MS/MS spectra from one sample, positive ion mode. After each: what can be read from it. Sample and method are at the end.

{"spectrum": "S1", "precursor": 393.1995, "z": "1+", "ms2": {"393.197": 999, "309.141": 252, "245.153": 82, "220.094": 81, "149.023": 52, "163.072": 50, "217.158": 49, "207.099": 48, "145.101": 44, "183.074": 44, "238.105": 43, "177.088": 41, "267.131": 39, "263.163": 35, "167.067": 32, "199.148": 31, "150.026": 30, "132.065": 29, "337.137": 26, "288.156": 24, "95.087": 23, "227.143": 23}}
Likely formula C18H30N2O6 ([M+Na]+, ion C18H30N2NaO6+). This scan alone may not settle the call. Confidence 0.74. Retention 244 s.
Fragment ions: 132.065: C5H10NO3+; 145.101: C11H13+; 149.023: C8H5O3+; 163.072: C8H12NaO2+; 167.067: C7H12NaO3+; 177.088: C9H14NaO2+; 183.074: C6H12N2NaO3+; 199.148: C15H19+; 207.099: C10H16NaO3+; 217.158: C15H21O+; 220.094: C10H15NNaO3+; 227.143: C16H19O+; 238.105: C10H17NNaO4+; 245.153: C16H21O2+; 263.163: C16H23O3+; 267.131: C11H20N2NaO4+; 288.156: C15H23NNaO3+; 309.141: C13H22N2NaO5+ (C5H8O lost); 337.137: C14H22N2NaO6+ (C4H8 lost); 393.197: precursor
Candidates for C18H30N2O6 [M+Na]+, with the chance of each: 6% CC(C)OCCOCc1ccc(OCC(O)CN(N=O)C(C)C)cc1O (in silico); 3% CC(C)OCCOCc1ccc(OCC(O)CN(N=O)C(C)C)c(O)c1 (in silico); 3% CC(CO)OCCOCc1ccc(OCC(O)CN(N=O)C(C)C)cc1 (in silico); 88% not listed

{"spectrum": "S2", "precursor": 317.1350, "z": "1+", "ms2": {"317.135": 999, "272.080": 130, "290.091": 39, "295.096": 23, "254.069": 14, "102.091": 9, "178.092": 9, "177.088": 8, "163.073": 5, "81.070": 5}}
Ion formula probably C16H22NaO5+. Another ion of the same compound would help confirm this. Retention 251 s.

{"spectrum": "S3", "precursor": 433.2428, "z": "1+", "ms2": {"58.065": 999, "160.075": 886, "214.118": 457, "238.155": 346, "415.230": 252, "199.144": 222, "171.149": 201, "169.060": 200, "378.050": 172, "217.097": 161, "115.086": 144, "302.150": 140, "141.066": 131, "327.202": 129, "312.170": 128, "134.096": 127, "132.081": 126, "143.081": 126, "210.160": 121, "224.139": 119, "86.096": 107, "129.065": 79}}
Tentatively CC(C)CC1NC(=O)C(C)N(C)C(=O)CNC(=O)C(C(O)c2ccccc2)N(C)C1=O or a related isomer (C22H32N4O5, [M+H]+). Class: Carboxylic acids and derivatives. Confidence 0.64. Retention 249 s.
Fragment ions: 58.065: C3H8N+; 86.096: C5H12N+; 115.086: C5H11N2O+; 129.065: C5H9N2O2+; 132.081: C9H10N+; 134.096: C9H12N+; 141.066: C6H9N2O2+; 143.081: C6H11N2O2+; 160.075: C10H10NO+; 169.060: C7H9N2O3+; 171.149: C9H19N2O+; 199.144: C10H19N2O2+; 210.160: C11H20N3O+; 214.118: C9H16N3O3+; 217.097: C12H13N2O2+; 224.139: C11H18N3O2+; 238.155: C12H20N3O2+; 302.150: C16H20N3O3+; 312.170: C18H22N3O2+; 327.202: C15H27N4O4+
Candidates for C22H32N4O5 [M+H]+, with the chance of each: 64% CC(C)CC1NC(=O)C(C)N(C)C(=O)CNC(=O)C(C(O)c2ccccc2)N(C)C1=O; 36% not listed

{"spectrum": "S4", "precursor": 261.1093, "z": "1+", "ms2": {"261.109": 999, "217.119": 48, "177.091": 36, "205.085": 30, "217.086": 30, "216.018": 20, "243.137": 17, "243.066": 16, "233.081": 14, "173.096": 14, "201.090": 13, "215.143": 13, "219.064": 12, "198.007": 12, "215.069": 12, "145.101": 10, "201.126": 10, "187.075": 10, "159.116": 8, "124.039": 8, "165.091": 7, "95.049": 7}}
Likely formula C13H18O4 ([M+Na]+, ion C13H18NaO4+). Confidence 0.87. Retention 242 s.
Fragment ions: 95.049: C6H7O+; 145.101: C11H13+; 159.116: C12H15+; 165.091: C10H13O2+ (C3H5NaO2 lost); 173.096: C12H13O+ (CH5NaO3 lost); 177.091: C11H13O2+ (C2H5NaO2 lost); 187.075: C12H11O2+ (CH7NaO2 lost); 201.090: C13H13O2+ (H5NaO2 lost); 205.085: C12H13O3+ (CH5NaO lost); 217.119: C12H18NaO2+ (CO2 lost); 261.109: precursor

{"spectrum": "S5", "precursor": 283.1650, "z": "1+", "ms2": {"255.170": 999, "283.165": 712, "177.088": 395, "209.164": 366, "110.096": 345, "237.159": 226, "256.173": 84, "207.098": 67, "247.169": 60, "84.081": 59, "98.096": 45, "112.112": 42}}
Likely formula C14H22N2O4 ([M+H]+, ion C14H23N2O4+). Class: Carboxylic acids and derivatives. Confidence 0.83. Retention 249 s.
Fragment ions: 84.081: C5H10N+; 98.096: C6H12N+; 110.096: C7H12N+; 112.112: C7H14N+; 209.164: C12H21N2O+ (C2H2O3 lost); 237.159: C13H21N2O2+ (CH2O2 lost); 255.170: C13H23N2O3+ (CO lost); 283.165: precursor

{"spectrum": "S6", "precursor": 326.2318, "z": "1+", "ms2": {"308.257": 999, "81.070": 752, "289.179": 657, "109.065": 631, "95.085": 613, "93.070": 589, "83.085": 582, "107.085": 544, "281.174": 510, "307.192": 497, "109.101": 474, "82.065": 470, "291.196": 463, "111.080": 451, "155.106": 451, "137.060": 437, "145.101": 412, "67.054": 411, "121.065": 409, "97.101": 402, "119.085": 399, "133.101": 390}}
Ion formula C18H32NO4+; adduct and structure open. Confidence 0.98. Retention 251 s.
Fragment ions: 67.054: C5H7+; 81.070: C6H9+; 83.085: C6H11+; 93.070: C7H9+; 95.085: C7H11+; 97.101: C7H13+; 107.085: C8H11+; 109.065: C7H9O+; 109.101: C8H13+; 111.080: C7H11O+; 119.085: C9H11+; 121.065: C8H9O+; 137.060: C8H9O2+; 145.101: C11H13+; 155.106: C9H15O2+; 281.174: C16H25O4+ (C2H7N lost)

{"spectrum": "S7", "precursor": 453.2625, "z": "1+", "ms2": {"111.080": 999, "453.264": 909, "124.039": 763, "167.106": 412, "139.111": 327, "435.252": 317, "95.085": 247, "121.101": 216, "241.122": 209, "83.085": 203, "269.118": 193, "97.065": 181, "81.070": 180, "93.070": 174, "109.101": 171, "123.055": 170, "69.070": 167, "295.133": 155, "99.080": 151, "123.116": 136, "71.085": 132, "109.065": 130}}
Ion formula C28H37O5+; adduct and structure open. This scan alone may not settle the call. Confidence 0.96. Retention 247 s.
Fragment ions: 69.070: C5H9+; 71.085: C5H11+; 81.070: C6H9+; 83.085: C6H11+; 93.070: C7H9+; 95.085: C7H11+; 97.065: C6H9O+; 99.080: C6H11O+; 109.065: C7H9O+; 109.101: C8H13+; 111.080: C7H11O+; 123.116: C9H15+; 139.111: C9H15O+; 167.106: C10H15O2+; 241.122: C16H17O2+; 269.118: C17H17O3+; 435.252: C28H35O4+ (H2O lost); 453.264: precursor

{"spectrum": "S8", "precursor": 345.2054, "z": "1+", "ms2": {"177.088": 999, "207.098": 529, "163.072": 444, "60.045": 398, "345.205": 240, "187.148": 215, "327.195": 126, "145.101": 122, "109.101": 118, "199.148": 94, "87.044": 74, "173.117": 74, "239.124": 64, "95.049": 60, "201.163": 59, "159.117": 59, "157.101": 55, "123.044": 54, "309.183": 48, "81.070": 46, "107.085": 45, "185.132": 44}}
Ion formula C21H29O4+; adduct and structure open. Some main peaks are unassigned, so the spectrum may be mixed. Retention 243 s.

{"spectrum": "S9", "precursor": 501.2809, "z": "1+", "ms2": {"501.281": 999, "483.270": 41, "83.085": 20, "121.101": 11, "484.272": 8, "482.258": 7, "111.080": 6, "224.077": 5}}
Ion formula probably C27H42NaO7+. Class: Steroids and steroid derivatives. Confidence 0.78. Retention 246 s.
Fragment ions: 83.085: C6H11+; 111.080: C7H11O+; 483.270: C27H40NaO6+ (H2O lost); 501.281: precursor
Candidates for C27H42O7 [M+Na]+, with the chance of each: 14% CC1(C)CCC(C(C)(O)C2CCC3(O)C4=CC(=O)C5(O)CC(O)C(O)CC5(C)C4CCC23C)O1; 6% CC(C)(O)CCC(O)C(C)(O)C1CCC2(O)C3=CC(=O)C4CC(O)C(O)CC4(C)C3=CCC12C; 4% CC1(C)CCC(C(C)(O)C2CCC3(O)C4=CC(=O)C5CC(O)C(O)CC5(C)C4C(O)CC23C)O1; 4% CC(C)(O)CCC(O)C(C)(O)C1CCC2(O)C3=CC(=O)C4=CC(O)C(O)CC4(C)C3CCC12C; 72% not listed

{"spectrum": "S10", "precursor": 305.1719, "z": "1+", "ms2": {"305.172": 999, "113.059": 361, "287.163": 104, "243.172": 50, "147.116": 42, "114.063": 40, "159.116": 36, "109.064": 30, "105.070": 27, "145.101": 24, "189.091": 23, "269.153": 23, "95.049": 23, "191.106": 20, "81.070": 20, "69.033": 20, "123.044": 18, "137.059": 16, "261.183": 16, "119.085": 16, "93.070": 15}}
Likely formula C16H26O4 ([M+Na]+, ion C16H26NaO4+). This scan alone may not settle the call. Confidence 0.88. Retention 239 s.
Fragment ions: 69.033: C4H5O+; 81.070: C6H9+; 93.070: C7H9+; 95.049: C6H7O+; 105.070: C8H9+; 109.064: C7H9O+; 113.059: C6H9O2+; 119.085: C9H11+; 123.044: C7H7O2+; 137.059: C8H9O2+; 145.101: C11H13+; 147.116: C11H15+; 159.116: C12H15+; 191.106: C12H15O2+; 243.172: C15H24NaO+ (CH2O3 lost); 261.183: C15H26NaO2+ (CO2 lost); 305.172: precursor

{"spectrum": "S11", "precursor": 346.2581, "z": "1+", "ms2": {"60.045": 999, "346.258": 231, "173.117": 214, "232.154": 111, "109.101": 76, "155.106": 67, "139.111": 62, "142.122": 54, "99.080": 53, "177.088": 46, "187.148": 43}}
Ion formula probably C18H36NO5+. Confidence 0.56. Retention 244 s.
Fragment ions: 60.045: C2H6NO+; 99.080: C6H11O+; 109.101: C8H13+; 139.111: C9H15O+; 142.122: C8H16NO+; 155.106: C9H15O2+; 173.117: C9H17O3+; 187.148: C14H19+; 232.154: C11H22NO4+; 346.258: precursor

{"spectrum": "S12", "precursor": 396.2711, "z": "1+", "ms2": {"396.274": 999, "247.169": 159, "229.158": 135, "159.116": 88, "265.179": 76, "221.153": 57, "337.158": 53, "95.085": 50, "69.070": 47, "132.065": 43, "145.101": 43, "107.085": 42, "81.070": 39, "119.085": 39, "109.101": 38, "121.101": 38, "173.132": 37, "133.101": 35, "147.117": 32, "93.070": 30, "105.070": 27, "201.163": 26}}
Ion formula probably C22H38NO5+. Confidence 0.70. Retention 249 s.
Fragment ions: 69.070: C5H9+; 81.070: C6H9+; 93.070: C7H9+; 95.085: C7H11+; 105.070: C8H9+; 107.085: C8H11+; 109.101: C8H13+; 119.085: C9H11+; 132.065: C5H10NO3+; 145.101: C11H13+; 147.117: C11H15+; 159.116: C12H15+; 173.132: C13H17+; 201.163: C15H21+; 221.153: C14H21O2+; 247.169: C16H23O2+; 265.179: C16H25O3+; 396.274: precursor

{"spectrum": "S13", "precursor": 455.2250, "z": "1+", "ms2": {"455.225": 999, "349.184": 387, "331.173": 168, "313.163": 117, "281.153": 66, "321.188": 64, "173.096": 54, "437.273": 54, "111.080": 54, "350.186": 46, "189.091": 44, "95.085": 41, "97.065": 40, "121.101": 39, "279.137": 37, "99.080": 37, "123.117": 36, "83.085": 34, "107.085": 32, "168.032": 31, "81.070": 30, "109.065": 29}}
Fragments with one fitting formula: 123.117 C9H15+, 111.080 C7H11O+, 109.065 C7H9O+, 107.085 C8H11+, 99.080 C6H11O+, 97.065 C6H9O+, 95.085 C7H11+, 83.085 C6H11+, 81.070 C6H9+. Retention 250 s.

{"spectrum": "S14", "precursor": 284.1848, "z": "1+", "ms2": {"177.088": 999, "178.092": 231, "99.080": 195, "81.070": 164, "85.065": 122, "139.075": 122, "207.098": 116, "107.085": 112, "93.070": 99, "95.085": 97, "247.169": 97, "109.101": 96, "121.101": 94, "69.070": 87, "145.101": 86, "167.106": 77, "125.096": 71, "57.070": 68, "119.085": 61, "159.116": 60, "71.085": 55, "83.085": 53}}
Likely formula C15H22O4 ([M+NH4]+, ion C15H26NO4+). Some main peaks are unassigned, so the spectrum may be mixed. Retention 243 s.

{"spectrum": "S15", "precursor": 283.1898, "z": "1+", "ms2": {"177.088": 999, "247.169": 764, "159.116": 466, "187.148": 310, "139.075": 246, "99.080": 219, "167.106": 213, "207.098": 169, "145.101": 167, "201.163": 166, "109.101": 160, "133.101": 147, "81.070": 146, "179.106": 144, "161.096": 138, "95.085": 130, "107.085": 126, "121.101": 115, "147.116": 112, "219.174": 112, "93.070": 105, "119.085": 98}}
Likely formula C16H26O4 ([M+H]+, ion C16H27O4+). Confidence 0.78. Retention 245 s.
Fragment ions: 81.070: C6H9+; 93.070: C7H9+; 95.085: C7H11+; 99.080: C6H11O+; 107.085: C8H11+; 109.101: C8H13+; 119.085: C9H11+; 139.075: C8H11O2+; 145.101: C11H13+; 147.116: C11H15+; 167.106: C10H15O2+; 179.106: C11H15O2+; 187.148: C14H19+ (C2H8O4 lost); 201.163: C15H21+ (CH6O4 lost); 219.174: C15H23O+ (CH2O2 + H2O lost); 247.169: C16H23O2+ (2 H2O lost)

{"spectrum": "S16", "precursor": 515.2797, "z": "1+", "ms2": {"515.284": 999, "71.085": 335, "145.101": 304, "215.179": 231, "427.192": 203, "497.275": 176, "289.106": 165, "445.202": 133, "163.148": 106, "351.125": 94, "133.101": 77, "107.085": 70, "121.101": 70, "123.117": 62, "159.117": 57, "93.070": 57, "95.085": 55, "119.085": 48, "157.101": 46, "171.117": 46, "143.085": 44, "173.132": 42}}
Candidate ion formulas, none certain: C21H43N2O12+, score 0.30. Fragments with one fitting formula: 173.132 C13H17+, 171.117 C13H15+, 163.148 C12H19+, 159.117 C12H15+, 157.101 C12H13+, 145.101 C11H13+, 143.085 C11H11+, 123.117 C9H15+, 119.085 C9H11+, 107.085 C8H11+, 95.085 C7H11+, 93.070 C7H9+, 71.085 C5H11+. Retention 248 s.

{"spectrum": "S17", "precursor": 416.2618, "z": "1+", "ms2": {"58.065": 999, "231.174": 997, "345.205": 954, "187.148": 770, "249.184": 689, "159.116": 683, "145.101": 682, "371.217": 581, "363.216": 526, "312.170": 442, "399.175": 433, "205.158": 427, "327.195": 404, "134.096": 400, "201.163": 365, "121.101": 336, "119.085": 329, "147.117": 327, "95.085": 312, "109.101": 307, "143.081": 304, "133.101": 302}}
Ion formula probably C21H38NO7+. This scan alone may not settle the call. Confidence 0.75. Retention 244 s.
Fragment ions: 95.085: C7H11+; 109.101: C8H13+; 119.085: C9H11+; 145.101: C11H13+; 147.117: C11H15+; 159.116: C12H15+; 187.148: C14H19+; 201.163: C15H21+; 205.158: C14H21O+; 249.184: C16H25O2+; 327.195: C21H27O3+ (H11NO4 lost); 345.205: C21H29O4+ (H9NO3 lost); 363.216: C21H31O5+ (2 H2O + NH3 lost)

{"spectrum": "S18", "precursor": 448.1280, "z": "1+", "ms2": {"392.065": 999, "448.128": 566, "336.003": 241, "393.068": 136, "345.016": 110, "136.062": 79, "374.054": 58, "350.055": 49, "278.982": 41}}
Likely metal adduct ion. Confidence 0.50. Retention 247 s.

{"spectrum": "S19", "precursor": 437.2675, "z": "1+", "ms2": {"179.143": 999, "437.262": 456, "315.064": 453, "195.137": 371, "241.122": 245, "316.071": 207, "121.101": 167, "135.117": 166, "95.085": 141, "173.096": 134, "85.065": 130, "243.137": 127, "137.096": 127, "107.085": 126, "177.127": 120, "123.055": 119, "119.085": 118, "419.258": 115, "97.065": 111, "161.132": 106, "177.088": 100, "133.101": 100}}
Likely formula C28H36O4 ([M+H]+, ion C28H37O4+). Confidence 0.74. Retention 246 s.
Fragment ions: 85.065: C5H9O+; 95.085: C7H11+; 97.065: C6H9O+; 107.085: C8H11+; 119.085: C9H11+; 135.117: C10H15+; 137.096: C9H13O+; 161.132: C12H17+; 173.096: C12H13O+; 177.127: C12H17O+; 179.143: C12H19O+; 195.137: C12H19O2+; 241.122: C16H17O2+; 243.137: C16H19O2+; 419.258: C28H35O3+ (H2O lost)

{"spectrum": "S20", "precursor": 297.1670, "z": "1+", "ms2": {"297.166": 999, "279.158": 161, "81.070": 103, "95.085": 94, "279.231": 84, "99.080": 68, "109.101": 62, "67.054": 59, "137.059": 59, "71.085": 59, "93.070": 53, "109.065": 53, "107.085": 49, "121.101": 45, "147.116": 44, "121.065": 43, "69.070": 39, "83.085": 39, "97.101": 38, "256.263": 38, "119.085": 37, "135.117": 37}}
Ion formula probably C14H26NaO5+. This scan alone may not settle the call. Confidence 0.72. Retention 240 s.
Fragment ions: 67.054: C5H7+; 69.070: C5H9+; 71.085: C5H11+; 81.070: C6H9+; 83.085: C6H11+; 93.070: C7H9+; 95.085: C7H11+; 97.101: C7H13+; 99.080: C6H11O+; 107.085: C8H11+; 109.065: C7H9O+; 109.101: C8H13+; 119.085: C9H11+; 121.065: C8H9O+; 135.117: C10H15+; 137.059: C8H9O2+; 147.116: C11H15+; 297.166: precursor

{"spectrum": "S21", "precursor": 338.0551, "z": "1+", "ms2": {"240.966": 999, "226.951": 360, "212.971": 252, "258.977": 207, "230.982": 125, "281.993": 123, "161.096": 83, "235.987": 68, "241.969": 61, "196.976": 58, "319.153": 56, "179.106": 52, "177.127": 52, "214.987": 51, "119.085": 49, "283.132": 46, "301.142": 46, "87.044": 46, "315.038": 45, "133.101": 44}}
Likely inorganic or metal-containing ion. This scan alone may not settle the call. Confidence 0.78. Retention 240 s.

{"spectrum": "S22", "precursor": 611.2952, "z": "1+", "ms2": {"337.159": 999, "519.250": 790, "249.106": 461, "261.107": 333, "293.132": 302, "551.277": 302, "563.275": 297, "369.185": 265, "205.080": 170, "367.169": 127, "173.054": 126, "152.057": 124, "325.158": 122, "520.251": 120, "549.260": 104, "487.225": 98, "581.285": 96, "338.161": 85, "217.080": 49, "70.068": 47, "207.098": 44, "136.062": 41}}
Unassigned. Retention 240 s.

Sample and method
Organism or sample type: Alternaria
Instrument: Q Exactive
Run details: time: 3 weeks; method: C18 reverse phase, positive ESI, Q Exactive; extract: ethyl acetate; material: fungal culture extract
Data set: Chemical and Genetic Fungal Diversity
